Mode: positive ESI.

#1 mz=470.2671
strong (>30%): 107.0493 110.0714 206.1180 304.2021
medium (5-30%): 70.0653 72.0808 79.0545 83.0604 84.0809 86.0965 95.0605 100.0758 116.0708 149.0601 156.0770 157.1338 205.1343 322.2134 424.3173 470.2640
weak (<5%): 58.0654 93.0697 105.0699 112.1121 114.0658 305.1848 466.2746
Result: Best ion formula, uncertain: C26H36N3O5+. RT 259 s.
Assigned peaks: 58.0654 C3H8N+; 70.0653 C4H8N+; 72.0808 C4H10N+; 79.0545 C6H7+; 83.0604 C4H7N2+; 84.0809 C5H10N+; 86.0965 C5H12N+; 93.0697 C7H9+; 95.0605 C5H7N2+; 100.0758 C5H10NO+; 105.0699 C8H9+; 107.0493 C7H7O+; 110.0714 C5H8N3+; 112.1121 C7H14N+; 114.0658 C4H8N3O+; 116.0708 C5H10NO2+; 149.0601 C9H9O2+; 156.0770 C6H10N3O2+; 157.1338 C8H17N2O+; 205.1343 C12H17N2O+; 206.1180 C12H16NO2+; 304.2021 C17H26N3O2+; 322.2134 C17H28N3O3+; 470.2640 C26H36N3O5+ precursor
Possible structures for C26H35N3O5 [M+H]+ (probability): O=CNCCCCN(CCCNC(=O)CCc1ccc(O)cc1)C(=O)CCc1ccc(O)cc1 (in silico) 13%; none of these 87%

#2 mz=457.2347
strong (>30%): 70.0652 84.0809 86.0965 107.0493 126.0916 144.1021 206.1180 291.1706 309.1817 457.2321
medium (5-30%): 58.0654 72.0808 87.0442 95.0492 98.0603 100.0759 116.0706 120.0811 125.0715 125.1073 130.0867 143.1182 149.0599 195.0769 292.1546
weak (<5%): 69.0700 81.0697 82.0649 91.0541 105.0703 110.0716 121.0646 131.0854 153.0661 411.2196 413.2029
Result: Best ion formula, uncertain: C25H33N2O6+. RT 261 s.
Assigned peaks: 58.0654 C3H8N+; 69.0700 C5H9+; 70.0652 C4H8N+; 72.0808 C4H10N+; 81.0697 C6H9+; 82.0649 C5H8N+; 84.0809 C5H10N+; 86.0965 C5H12N+; 87.0442 C4H7O2+; 91.0541 C7H7+; 95.0492 C6H7O+; 98.0603 C5H8NO+; 100.0759 C5H10NO+; 105.0703 C8H9+; 107.0493 C7H7O+; 116.0706 C5H10NO2+; 120.0811 C8H10N+; 121.0646 C8H9O+; 125.0715 C6H9N2O+; 125.1073 C7H13N2+; 126.0916 C7H12NO+; 130.0867 C6H12NO2+; 131.0854 C10H11+; 143.1182 C7H15N2O+; 144.1021 C7H14NO2+; 149.0599 C9H9O2+; 153.0661 C7H9N2O2+; 195.0769 C9H11N2O3+; 206.1180 C12H16NO2+; 291.1706 C16H23N2O3+; 292.1546 C16H22NO4+; 309.1817 C16H25N2O4+; 457.2321 C25H33N2O6+ precursor
Possible structures for C25H32N2O6 [M+H]+ (probability): O=C(O)CCCN(CCCNC(=O)CCc1ccc(O)cc1)C(=O)CCc1ccc(O)cc1 (in silico) 12%; none of these 88%

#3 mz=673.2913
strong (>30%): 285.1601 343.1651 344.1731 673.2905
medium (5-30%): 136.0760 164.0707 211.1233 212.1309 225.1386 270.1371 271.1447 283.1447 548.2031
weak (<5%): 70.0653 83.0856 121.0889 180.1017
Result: Small ions: 136.0760 C8H10NO+. Candidate ion formulas, none certain: C41H41N2O7+ 0.12. RT 261 s.

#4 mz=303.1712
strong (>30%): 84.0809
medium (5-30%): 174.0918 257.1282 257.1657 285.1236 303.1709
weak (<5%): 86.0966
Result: Composition C17H23N2O3+; not identified further. This scan alone may not settle the call. RT 262 s.
Assigned peaks: 84.0809 C5H10N+; 86.0966 C5H12N+; 174.0918 C11H12NO+; 257.1282 C15H17N2O2+ (C2H6O lost); 257.1657 C16H21N2O+ (CH2O2 lost); 303.1709 C17H23N2O3+ precursor

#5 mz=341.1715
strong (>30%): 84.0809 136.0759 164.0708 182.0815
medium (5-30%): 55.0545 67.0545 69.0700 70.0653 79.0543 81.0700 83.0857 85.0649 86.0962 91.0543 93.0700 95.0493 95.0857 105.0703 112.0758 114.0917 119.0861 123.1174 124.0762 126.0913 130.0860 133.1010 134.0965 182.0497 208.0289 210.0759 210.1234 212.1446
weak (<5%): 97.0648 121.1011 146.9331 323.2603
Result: Candidate ion formulas, none certain: C16H25N2O6+ 0.53. Top candidate: [M+H]+ of C16H24N2O6. Under C16H25N2O6+: assigned ions: 212.1446 C15H18N+, 210.0759 C10H12NO4+, 182.0815 C9H12NO3+, 164.0708 C9H10NO2+, 136.0759 C8H10NO+, 134.0965 C9H12N+, 133.1010 C10H13+, 130.0860 C6H12NO2+, 126.0913 C7H12NO+, 124.0762 C7H10NO+, 123.1174 C9H15+, 121.1011 C9H13+, 119.0861 C9H11+, 114.0917 C6H12NO+, 112.0758 C6H10NO+, 105.0703 C8H9+, 97.0648 C6H9O+, 95.0857 C7H11+, 95.0493 C6H7O+, 93.0700 C7H9+, 91.0543 C7H7+, 86.0962 C5H12N+, 85.0649 C5H9O+, 84.0809 C5H10N+, 83.0857 C6H11+, 81.0700 C6H9+, 79.0543 C6H7+, 70.0653 C4H8N+, 69.0700 C5H9+, 67.0545 C5H7+, 55.0545 C4H7+. RT 262 s.

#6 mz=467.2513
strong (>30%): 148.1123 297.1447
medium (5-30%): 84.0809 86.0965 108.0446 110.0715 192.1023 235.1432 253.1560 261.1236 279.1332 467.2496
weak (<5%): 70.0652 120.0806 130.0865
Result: Best ion formula, uncertain: C22H35N4O7+. Likely class: Carboxylic acids and derivatives. RT 262 s.
Assigned peaks: 70.0652 C4H8N+; 84.0809 C5H10N+; 86.0965 C5H12N+; 108.0446 C6H6NO+; 110.0715 C5H8N3+; 120.0806 C8H10N+; 130.0865 C6H12NO2+; 148.1123 C10H14N+; 192.1023 C11H14NO2+; 253.1560 C13H21N2O3+; 261.1236 C14H17N2O3+; 279.1332 C14H19N2O4+; 297.1447 C14H21N2O5+; 467.2496 C22H35N4O7+ precursor

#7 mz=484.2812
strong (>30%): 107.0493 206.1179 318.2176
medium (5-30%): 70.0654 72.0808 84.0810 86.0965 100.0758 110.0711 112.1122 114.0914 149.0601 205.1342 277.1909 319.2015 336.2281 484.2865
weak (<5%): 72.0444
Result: Tentatively CC(=O)NCCCCN(CCCNC(=O)CCc1ccc(O)cc1)C(=O)CCc1ccc(O)cc1 (C27H37N3O5, [M+H]+). RT 262 s.
Assigned peaks: 70.0654 C4H8N+; 72.0444 C3H6NO+; 72.0808 C4H10N+; 84.0810 C5H10N+; 86.0965 C5H12N+; 100.0758 C5H10NO+; 107.0493 C7H7O+; 110.0711 C5H8N3+; 112.1122 C7H14N+; 114.0914 C6H12NO+; 149.0601 C9H9O2+; 205.1342 C12H17N2O+; 206.1179 C12H16NO2+; 277.1909 C16H25N2O2+; 318.2176 C18H28N3O2+; 319.2015 C18H27N2O3+; 336.2281 C18H30N3O3+; 484.2865 C27H38N3O5+ precursor
Possible structures for C27H37N3O5 [M+H]+ (probability): CC(=O)NCCCCN(CCCNC(=O)CCc1ccc(O)cc1)C(=O)CCc1ccc(O)cc1 64%; none of these 36%

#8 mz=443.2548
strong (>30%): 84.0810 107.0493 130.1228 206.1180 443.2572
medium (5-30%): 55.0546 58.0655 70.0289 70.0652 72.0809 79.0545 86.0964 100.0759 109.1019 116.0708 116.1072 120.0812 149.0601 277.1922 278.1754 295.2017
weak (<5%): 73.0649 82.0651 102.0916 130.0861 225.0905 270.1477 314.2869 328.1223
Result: Candidate ion formulas, none certain: C25H35N2O5+ 0.72. Top candidate: [M+H]+ of C25H34N2O5. Under C25H35N2O5+: assigned ions: 295.2017 C16H27N2O3+, 278.1754 C16H24NO3+, 277.1922 C16H25N2O2+, 225.0905 C15H13O2+, 206.1180 C12H16NO2+, 149.0601 C9H9O2+, 130.1228 C7H16NO+, 130.0861 C6H12NO2+, 120.0812 C8H10N+, 116.1072 C6H14NO+, 116.0708 C5H10NO2+, 109.1019 C8H13+, 107.0493 C7H7O+, 102.0916 C5H12NO+, 100.0759 C5H10NO+, 86.0964 C5H12N+, 84.0810 C5H10N+, 82.0651 C5H8N+, 79.0545 C6H7+, 73.0649 C4H9O+, 72.0809 C4H10N+, 70.0652 C4H8N+, 70.0289 C3H4NO+, 58.0655 C3H8N+, 55.0546 C4H7+. RT 263 s.

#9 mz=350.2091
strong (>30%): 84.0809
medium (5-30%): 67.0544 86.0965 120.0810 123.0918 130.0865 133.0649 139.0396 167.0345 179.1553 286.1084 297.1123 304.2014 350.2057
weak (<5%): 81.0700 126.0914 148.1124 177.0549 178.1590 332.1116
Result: Best ion formula, uncertain: C18H28N3O4+. This scan alone may not settle the call. RT 263 s.
Assigned peaks: 67.0544 C5H7+; 81.0700 C6H9+; 84.0809 C5H10N+; 86.0965 C5H12N+; 120.0810 C8H10N+; 123.0918 C7H11N2+; 126.0914 C7H12NO+; 130.0865 C6H12NO2+; 133.0649 C9H9O+; 139.0396 C7H7O3+; 148.1124 C10H14N+; 167.0345 C8H7O4+; 177.0549 C10H9O3+; 178.1590 C12H20N+; 179.1553 C11H19N2+; 304.2014 C17H26N3O2+ (CH2O2 lost); 350.2057 C18H28N3O4+ precursor

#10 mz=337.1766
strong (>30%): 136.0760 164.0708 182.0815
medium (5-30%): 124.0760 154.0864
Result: Best ion formula, uncertain: C17H25N2O5+. Another ion of the same compound would help confirm this. RT 263 s.
Assigned peaks: 124.0760 C7H10NO+; 136.0760 C8H10NO+; 154.0864 C8H12NO2+; 164.0708 C9H10NO2+; 182.0815 C9H12NO3+

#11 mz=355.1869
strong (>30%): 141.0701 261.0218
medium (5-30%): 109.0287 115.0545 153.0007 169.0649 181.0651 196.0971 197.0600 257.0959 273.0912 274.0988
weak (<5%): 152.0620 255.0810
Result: Small ions: 141.0701 C11H9+, 115.0545 C9H7+, 109.0287 C6H5O2+. RT 264 s.

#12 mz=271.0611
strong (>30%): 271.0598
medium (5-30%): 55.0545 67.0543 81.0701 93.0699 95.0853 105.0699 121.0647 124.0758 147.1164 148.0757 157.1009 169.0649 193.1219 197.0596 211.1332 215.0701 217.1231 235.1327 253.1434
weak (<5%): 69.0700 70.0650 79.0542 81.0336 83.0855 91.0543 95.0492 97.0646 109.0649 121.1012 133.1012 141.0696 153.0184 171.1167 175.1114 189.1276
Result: Losses from the precursor: C2H2O3 to 197.0596. Small ions: 147.1164 C11H15+, 141.0696 C11H9+, 124.0758 C7H10NO+, 105.0699 C8H9+, 91.0543 C7H7+, 81.0336 C5H5O+, 79.0542 C6H7+, 70.0650 C4H8N+, 69.0700 C5H9+, 67.0543 C5H7+, 55.0545 C4H7+. Often a marker: 91.0543 (benzyl or tropylium), 70.0650 (proline immonium); isomers are possible. RT 264 s.

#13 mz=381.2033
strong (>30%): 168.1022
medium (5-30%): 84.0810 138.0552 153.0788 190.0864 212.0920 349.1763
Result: Small ions: 138.0552 C7H8NO2+, 84.0810 C5H10N+. Candidate ion formulas, none certain: C19H29N2O6+ 0.38. RT 265 s.

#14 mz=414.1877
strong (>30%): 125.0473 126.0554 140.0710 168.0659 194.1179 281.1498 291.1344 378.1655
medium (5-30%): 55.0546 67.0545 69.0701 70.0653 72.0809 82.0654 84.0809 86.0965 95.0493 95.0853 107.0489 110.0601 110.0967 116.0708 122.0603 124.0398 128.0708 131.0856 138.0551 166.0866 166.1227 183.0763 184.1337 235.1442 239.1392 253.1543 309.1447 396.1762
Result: Losses from the precursor: H2O to 396.1762, 2 H2O to 378.1655. Candidate ion formulas, none certain: C18H28N3O8+ 0.82. Top candidate: [M+H]+ of C18H27N3O8. Under C18H28N3O8+: peaks explained: 396.1762 C18H26N3O7+, 378.1655 C18H24N3O6+, 309.1447 C15H21N2O5+, 291.1344 C15H19N2O4+, 281.1498 C14H21N2O4+, 253.1543 C13H21N2O3+, 239.1392 C12H19N2O3+, 235.1442 C13H19N2O2+, 194.1179 C11H16NO2+, 184.1337 C10H18NO2+, 183.0763 C8H11N2O3+, 168.0659 C8H10NO3+, 166.1227 C10H16NO+, 166.0866 C9H12NO2+, 140.0710 C7H10NO2+, 138.0551 C7H8NO2+, 131.0856 C10H11+, 128.0708 C6H10NO2+, 126.0554 C6H8NO2+, 124.0398 C6H6NO2+, 122.0603 C7H8NO+, 116.0708 C5H10NO2+, 110.0967 C7H12N+, 110.0601 C6H8NO+, 107.0489 C7H7O+, 95.0853 C7H11+, 95.0493 C6H7O+, 86.0965 C5H12N+, 84.0809 C5H10N+, 82.0654 C5H8N+, 72.0809 C4H10N+, 70.0653 C4H8N+, 69.0701 C5H9+, 67.0545 C5H7+, 55.0546 C4H7+. RT 266 s.

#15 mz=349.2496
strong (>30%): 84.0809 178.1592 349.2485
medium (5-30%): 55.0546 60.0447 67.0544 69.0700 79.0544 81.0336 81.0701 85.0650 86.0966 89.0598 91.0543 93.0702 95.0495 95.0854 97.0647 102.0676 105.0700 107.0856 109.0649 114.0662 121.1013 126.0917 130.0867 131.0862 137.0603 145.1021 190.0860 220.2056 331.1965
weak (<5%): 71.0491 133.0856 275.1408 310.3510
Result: Best ion formula, uncertain: C20H33N2O3+. RT 267 s.
Assigned peaks: 55.0546 C4H7+; 60.0447 C2H6NO+; 67.0544 C5H7+; 69.0700 C5H9+; 71.0491 C4H7O+; 79.0544 C6H7+; 81.0336 C5H5O+; 81.0701 C6H9+; 84.0809 C5H10N+; 85.0650 C5H9O+; 86.0966 C5H12N+; 91.0543 C7H7+; 93.0702 C7H9+; 95.0495 C6H7O+; 95.0854 C7H11+; 97.0647 C6H9O+; 105.0700 C8H9+; 107.0856 C8H11+; 109.0649 C7H9O+; 121.1013 C9H13+; 126.0917 C7H12NO+; 130.0867 C6H12NO2+; 131.0862 C10H11+; 137.0603 C8H9O2+; 145.1021 C11H13+; 178.1592 C12H20N+; 190.0860 C11H12NO2+; 220.2056 C15H26N+; 349.2485 C20H33N2O3+ precursor

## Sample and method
Organism or sample type: Mus musculus
Acquired on: Q Exactive
This injection: material: feces; strain: C57BL/6J; method: Q Exactive
Dataset: Hyperglycemic Gut Antibiotic Resilience
Tags: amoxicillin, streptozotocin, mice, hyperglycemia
